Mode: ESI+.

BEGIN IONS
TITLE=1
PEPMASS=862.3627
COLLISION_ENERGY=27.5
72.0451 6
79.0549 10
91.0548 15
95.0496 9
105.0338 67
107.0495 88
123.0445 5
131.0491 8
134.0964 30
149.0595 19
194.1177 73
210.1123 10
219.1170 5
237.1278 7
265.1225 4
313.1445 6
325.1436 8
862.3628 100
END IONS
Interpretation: By mass alone: 134.0964 C9H12N+, 123.0445 C7H7O2+, 107.0495 C7H7O+, 95.0496 C6H7O+.

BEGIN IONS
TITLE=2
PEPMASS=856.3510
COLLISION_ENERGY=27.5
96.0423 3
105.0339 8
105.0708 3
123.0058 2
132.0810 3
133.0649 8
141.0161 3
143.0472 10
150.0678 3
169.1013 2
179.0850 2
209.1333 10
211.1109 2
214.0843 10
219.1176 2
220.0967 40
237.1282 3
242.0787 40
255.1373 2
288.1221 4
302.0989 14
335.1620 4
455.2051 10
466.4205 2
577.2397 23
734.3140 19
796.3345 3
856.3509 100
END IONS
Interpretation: Best ion formula, uncertain: C45H55NNaO14+. Estimated probability 0.59.
Annotated peaks: 856.3509 C45H55NNaO14+ precursor; 796.3345 C45H50NO12+ loss of H5NaO2; 734.3140 C38H49NNaO12+ loss of C7H6O2; 577.2397 C31H38NaO9+; 455.2051 C24H32NaO7+; 335.1620 C20H24NaO3+; 302.0989 C13H18O8+•; 255.1373 C17H19O2+; 242.0787 C12H13NNaO3+; 237.1282 C17H17O+; 220.0967 C12H14NO3+; 219.1176 C17H15+; 214.0843 C11H13NNaO2+; 209.1333 C16H17+; 179.0850 C14H11+; 169.1013 C13H13+; 143.0472 C8H8NaO+; 141.0161 C4H6NaO4+; 133.0649 C9H9O+; 132.0810 C9H10N+; 123.0058 C4H4NaO3+; 105.0708 C8H9+; 105.0339 C7H5O+; 96.0423 C3H7NNaO+
Possible structures for C45H55NO14 [M+Na]+ (probability): CCC(C)C(=O)NC(c1ccccc1)C(O)C(=O)OC1CC2(O)C(OC(=O)c3ccccc3)C3C4(OC(C)=O)COC4CC(O)C3(C)C(=O)C(OC(C)=O)C(=C1C)C2(C)C 0.14; CCC(C)C(=O)NC(c1ccccc1)C(O)C(=O)OC1CC2(O)C(OC(=O)c3ccccc3)C3C4C(CC(O)C3(C)C(=O)C(OC(C)=O)C(=C1C)C2(C)C)OC4OC(C)=O 0.08; CCCCC(=O)NC(c1ccccc1)C(O)C(=O)OC1CC2(O)C(OC(=O)c3ccccc3)C3C4(OC(C)=O)COC4CC(O)C3(C)C(=O)C(OC(C)=O)C(=C1C)C2(C)C 0.07; CC(=O)OC1C(=O)C2(C)C(O)CC3OCC3(OC(C)=O)C2C(OC(=O)c2ccccc2)C2(O)CC(OC(=O)CC(NC(=O)OC(C)(C)C)c3ccccc3)C(C)=C1C2(C)C 0.03; none of these 0.68

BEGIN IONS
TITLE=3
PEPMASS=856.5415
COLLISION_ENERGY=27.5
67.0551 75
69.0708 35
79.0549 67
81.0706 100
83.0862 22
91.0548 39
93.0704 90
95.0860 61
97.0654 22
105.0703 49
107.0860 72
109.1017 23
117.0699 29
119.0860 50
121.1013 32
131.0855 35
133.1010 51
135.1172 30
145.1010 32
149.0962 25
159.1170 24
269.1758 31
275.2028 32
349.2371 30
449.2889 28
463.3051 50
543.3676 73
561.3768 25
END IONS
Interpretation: By mass alone: 159.1170 C12H15+, 149.0962 C10H13O+, 145.1010 C11H13+, 135.1172 C10H15+, 133.1010 C10H13+, 131.0855 C10H11+, 121.1013 C9H13+, 119.0860 C9H11+, 117.0699 C9H9+, 109.1017 C8H13+, 107.0860 C8H11+, 105.0703 C8H9+, 97.0654 C6H9O+, 95.0860 C7H11+, 93.0704 C7H9+.

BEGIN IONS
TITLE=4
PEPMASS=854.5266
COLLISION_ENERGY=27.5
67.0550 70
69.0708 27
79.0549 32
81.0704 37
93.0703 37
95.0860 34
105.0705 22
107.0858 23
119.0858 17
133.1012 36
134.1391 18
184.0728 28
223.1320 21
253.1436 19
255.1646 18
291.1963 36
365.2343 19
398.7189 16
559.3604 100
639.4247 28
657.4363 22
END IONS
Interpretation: By mass alone: 133.1012 C10H13+, 119.0858 C9H11+, 107.0858 C8H11+, 95.0860 C7H11+, 93.0703 C7H9+, 81.0704 C6H9+.

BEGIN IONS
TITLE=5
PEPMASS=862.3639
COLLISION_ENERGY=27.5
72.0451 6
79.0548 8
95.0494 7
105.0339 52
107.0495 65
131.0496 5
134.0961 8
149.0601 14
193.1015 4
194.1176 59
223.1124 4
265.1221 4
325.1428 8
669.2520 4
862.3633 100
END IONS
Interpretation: By mass alone: 134.0961 C9H12N+, 107.0495 C7H7O+, 95.0494 C6H7O+.

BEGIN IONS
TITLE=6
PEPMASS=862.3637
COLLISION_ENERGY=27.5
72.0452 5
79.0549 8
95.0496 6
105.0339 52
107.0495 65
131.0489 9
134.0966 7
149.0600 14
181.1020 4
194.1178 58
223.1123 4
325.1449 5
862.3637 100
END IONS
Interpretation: By mass alone: 134.0966 C9H12N+, 131.0489 C9H7O+, 107.0495 C7H7O+, 95.0496 C6H7O+.

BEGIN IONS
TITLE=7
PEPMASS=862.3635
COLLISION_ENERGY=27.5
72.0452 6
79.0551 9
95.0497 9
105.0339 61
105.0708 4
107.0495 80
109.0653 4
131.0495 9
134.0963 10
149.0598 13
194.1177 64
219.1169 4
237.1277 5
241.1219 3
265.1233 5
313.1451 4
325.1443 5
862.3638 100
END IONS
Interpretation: By mass alone: 134.0963 C9H12N+, 109.0653 C7H9O+, 107.0495 C7H7O+, 95.0497 C6H7O+.

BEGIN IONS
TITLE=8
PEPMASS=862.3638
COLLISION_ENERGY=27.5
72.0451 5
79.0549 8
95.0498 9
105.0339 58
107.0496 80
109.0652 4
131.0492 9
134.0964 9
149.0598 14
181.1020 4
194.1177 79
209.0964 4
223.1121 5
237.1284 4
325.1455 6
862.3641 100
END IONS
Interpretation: By mass alone: 134.0964 C9H12N+, 107.0496 C7H7O+.

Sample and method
Study organism: Taxus wallichiana var. chinensis
Acquired on: Q Exactive
Dataset: Reference metabolome of Taxus wallichiana var. chinensis, several tissues, redundant spectra removed
